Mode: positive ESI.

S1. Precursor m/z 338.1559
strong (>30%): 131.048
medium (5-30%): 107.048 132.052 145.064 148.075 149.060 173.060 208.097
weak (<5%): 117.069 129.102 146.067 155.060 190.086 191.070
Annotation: Best ion formula, uncertain: C17H24NO6+. (p = 0.53). Eluted at 391 s.

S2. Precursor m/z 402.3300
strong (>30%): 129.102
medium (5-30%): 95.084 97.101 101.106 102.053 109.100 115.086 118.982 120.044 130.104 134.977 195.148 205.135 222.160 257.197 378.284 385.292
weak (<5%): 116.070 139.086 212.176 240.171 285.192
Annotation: Low-mass fragments fit 115.086 C5H11N2O+, 102.053 C4H8NO2+, 101.106 C5H13N2+, 97.101 C7H13+. No confident formula. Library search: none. Eluted at 407 s.

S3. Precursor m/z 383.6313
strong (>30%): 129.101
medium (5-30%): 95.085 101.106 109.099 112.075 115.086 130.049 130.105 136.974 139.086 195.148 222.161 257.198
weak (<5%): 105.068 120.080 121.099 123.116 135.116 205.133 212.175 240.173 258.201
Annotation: Low-mass fragments fit 115.086 C5H11N2O+, 101.106 C5H13N2+. No confident formula. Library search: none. Eluted at 407 s.

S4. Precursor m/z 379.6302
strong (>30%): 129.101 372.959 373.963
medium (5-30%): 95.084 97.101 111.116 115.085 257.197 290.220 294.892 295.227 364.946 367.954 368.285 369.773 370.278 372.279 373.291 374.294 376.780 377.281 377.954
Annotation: Low-mass fragments fit 115.085 C5H11N2O+, 111.116 C8H15+, 97.101 C7H13+. No confident formula. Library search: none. Eluted at 412 s.

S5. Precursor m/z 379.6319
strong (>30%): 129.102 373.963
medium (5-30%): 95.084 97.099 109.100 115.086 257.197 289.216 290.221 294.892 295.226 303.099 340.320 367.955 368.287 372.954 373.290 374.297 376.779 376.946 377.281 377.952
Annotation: Low-mass fragments fit 115.086 C5H11N2O+, 97.099 C7H13+. No confident formula. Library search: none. Eluted at 416 s.

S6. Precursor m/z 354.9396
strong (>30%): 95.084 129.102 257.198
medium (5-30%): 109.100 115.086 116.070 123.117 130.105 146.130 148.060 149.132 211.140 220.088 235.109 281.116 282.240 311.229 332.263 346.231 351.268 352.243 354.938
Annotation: Low-mass fragments fit 149.132 C11H17+, 123.117 C9H15+, 116.070 C5H10NO2+, 115.086 C5H11N2O+. No confident formula. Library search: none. Eluted at 417 s.

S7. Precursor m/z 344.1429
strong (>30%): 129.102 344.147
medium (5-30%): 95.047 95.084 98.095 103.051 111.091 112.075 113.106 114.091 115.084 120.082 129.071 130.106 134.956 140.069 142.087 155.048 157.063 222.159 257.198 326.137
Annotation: Low-mass fragments fit 115.084 C5H11N2O+, 113.106 C6H13N2+, 98.095 C6H12N+. Formula candidates: C14H22N3O7+, score 0.09. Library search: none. Eluted at 426 s.

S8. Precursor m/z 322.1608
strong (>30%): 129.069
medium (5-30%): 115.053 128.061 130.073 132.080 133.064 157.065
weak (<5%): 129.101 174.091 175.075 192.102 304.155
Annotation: Best ion formula, uncertain: C15H25NNaO5+. This ion alone may not settle the call. (p = 0.53). Eluted at 427 s.

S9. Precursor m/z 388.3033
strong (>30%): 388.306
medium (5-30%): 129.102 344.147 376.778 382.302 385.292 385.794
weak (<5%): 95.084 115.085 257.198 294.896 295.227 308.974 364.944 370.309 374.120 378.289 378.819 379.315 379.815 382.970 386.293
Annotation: Low-mass fragments fit 115.085 C5H11N2O+. No confident formula. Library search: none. Eluted at 427 s.

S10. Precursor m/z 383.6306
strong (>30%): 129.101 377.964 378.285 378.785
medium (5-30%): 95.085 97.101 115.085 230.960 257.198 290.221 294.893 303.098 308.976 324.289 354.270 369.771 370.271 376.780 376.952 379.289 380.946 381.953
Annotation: Low-mass fragments fit 115.085 C5H11N2O+, 97.101 C7H13+. No confident formula. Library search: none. Eluted at 438 s.

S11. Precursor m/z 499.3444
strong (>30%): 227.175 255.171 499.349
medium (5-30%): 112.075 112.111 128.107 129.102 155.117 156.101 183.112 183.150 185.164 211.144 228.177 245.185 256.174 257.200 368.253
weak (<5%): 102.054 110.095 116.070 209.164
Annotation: Best ion formula, uncertain: C25H47N4O6+. (p = 0.65). Eluted at 441 s.

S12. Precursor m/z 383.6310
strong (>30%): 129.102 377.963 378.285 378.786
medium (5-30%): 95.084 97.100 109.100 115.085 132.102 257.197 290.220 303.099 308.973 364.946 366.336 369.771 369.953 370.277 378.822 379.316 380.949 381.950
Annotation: Low-mass fragments fit 115.085 C5H11N2O+, 97.100 C7H13+. No confident formula. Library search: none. Eluted at 442 s.

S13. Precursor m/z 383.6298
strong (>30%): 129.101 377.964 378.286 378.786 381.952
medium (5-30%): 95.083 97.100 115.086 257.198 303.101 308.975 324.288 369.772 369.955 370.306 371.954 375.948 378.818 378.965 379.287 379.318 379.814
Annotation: Low-mass fragments fit 115.086 C5H11N2O+, 97.100 C7H13+. No confident formula. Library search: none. Eluted at 443 s.

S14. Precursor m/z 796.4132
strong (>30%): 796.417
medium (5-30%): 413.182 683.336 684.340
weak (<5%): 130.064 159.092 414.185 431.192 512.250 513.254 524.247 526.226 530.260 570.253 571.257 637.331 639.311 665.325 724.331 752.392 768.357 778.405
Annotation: Ion C38H59N7NaO10+, likely [M+Na]+ of C38H59N7O10; structure open. This ion alone may not settle the call. (p = 0.75). Eluted at 446 s.

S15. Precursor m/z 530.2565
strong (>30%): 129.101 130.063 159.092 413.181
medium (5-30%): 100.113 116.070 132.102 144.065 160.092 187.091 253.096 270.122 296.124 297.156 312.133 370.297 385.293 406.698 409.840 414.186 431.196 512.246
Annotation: Precursor loses H2O to 512.246. Low-mass fragments fit 116.070 C5H10NO2+, 100.113 C6H14N+. No confident formula. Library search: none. Eluted at 447 s.

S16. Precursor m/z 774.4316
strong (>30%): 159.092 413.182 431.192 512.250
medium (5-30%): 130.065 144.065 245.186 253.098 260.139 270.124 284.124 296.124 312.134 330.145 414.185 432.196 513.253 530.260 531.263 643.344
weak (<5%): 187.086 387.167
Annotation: Ion C38H60N7O10+, likely [M+H]+ of C38H59N7O10; structure open. (p = 0.80). Eluted at 451 s.

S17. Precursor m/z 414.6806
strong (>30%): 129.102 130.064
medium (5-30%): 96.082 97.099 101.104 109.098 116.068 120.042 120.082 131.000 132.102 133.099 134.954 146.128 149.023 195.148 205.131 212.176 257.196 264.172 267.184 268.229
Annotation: Low-mass fragments fit 146.128 C6H16N3O+, 97.099 C7H13+, 96.082 C6H10N+. No confident formula. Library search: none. Eluted at 453 s.

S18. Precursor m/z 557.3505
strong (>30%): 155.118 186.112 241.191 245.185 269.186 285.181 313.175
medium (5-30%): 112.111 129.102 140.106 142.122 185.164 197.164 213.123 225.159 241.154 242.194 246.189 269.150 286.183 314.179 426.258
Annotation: Ion C27H49N4O8+, likely [M+H]+ of C27H48N4O8; structure open. (p = 0.79). Eluted at 469 s.

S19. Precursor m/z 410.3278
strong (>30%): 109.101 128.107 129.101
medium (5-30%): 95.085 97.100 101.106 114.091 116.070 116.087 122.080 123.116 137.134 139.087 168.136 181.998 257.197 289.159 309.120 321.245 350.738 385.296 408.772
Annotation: Low-mass fragments fit 139.087 C7H11N2O+, 122.080 C4H12NO3+, 116.070 C5H10NO2+, 101.106 C5H13N2+, 97.100 C7H13+. No confident formula. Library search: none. Eluted at 477 s.

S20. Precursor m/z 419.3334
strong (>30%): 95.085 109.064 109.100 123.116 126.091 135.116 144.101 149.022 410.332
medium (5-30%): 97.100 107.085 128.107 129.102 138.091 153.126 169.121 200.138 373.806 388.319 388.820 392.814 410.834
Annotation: Low-mass fragments fit 97.100 C7H13+. No confident formula. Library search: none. Eluted at 479 s.

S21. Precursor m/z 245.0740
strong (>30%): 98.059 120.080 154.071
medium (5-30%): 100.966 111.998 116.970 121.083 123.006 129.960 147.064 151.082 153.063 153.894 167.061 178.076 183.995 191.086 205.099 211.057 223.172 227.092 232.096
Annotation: Formula candidates: C9H13N2O6+, score 0.09. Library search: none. Eluted at 486 s.

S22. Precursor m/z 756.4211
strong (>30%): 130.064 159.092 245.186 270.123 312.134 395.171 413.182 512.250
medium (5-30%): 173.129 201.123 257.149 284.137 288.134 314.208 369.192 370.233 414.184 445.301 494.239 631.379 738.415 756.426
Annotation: Precursor loses H2O to 738.415. Tentatively CCC(C)C1NC(=O)C(C(C)C)NC(=O)C(C(C)O)NC(=O)C(Cc2c[nH]c3ccccc23)NC(=O)C(NC(C)=O)C(C)OC(=O)C(CC(C)C)NC1=O or a related isomer (C38H57N7O9, [M+H]+). Likely class: Peptidomimetics. (p = 0.52). Eluted at 487 s.
Possible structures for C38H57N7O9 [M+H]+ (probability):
CCC(C)C1NC(=O)C(C(C)C)NC(=O)C(C(C)O)NC(=O)C(Cc2c[nH]c3ccccc23)NC(=O)C(NC(C)=O)C(C)OC(=O)C(CC(C)C)NC1=O, p=38%
none of these, p=62%

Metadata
Species: Photorhabdus or Xenorhabdus
Acquired on: impact
Preparation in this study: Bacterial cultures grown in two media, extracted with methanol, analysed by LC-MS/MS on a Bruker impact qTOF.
Material: bacterial culture extract
Extract: methanol
Method: Bruker impact qTOF LC-MS/MS
Project: PhotoXeno Thai screen
Accession: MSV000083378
